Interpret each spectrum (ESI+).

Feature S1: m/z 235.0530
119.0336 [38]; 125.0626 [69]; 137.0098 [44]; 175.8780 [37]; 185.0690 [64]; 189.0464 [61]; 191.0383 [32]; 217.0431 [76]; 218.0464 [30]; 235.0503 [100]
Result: Losses from the precursor: H2O to 217.0431, CH2O2 to 189.0464. It comes off at 22.7 min.

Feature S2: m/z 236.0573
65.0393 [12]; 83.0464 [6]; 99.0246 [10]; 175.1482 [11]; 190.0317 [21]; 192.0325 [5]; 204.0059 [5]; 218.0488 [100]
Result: Candidate ion formulas, none certain: C11H11ClN3O+ 0.68. Top candidate: [M+H]+ of C11H10ClN3O. If C11H11ClN3O+: fragments: 218.0488 C11H9ClN3+, 192.0325 C9H7ClN3+, 65.0393 C5H5+. It comes off at 22.9 min.

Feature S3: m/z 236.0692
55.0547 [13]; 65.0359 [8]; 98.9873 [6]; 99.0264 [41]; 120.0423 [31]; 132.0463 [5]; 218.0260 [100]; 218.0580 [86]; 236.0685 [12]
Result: Losses from the precursor: H2O to 218.0580. Small ions: 55.0547 C4H7+. It comes off at 22.9 min.

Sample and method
Organism: Streptomyces sp.
Mass spectrometer: 6530A Q-TOF LC/MS
Latitude and longitude as deposited: 18.06 N, 89.48 W
Study: Mexican Actinobacterial Isolates
Tags: Streptomyces, Nocardia, Natural products
MassIVE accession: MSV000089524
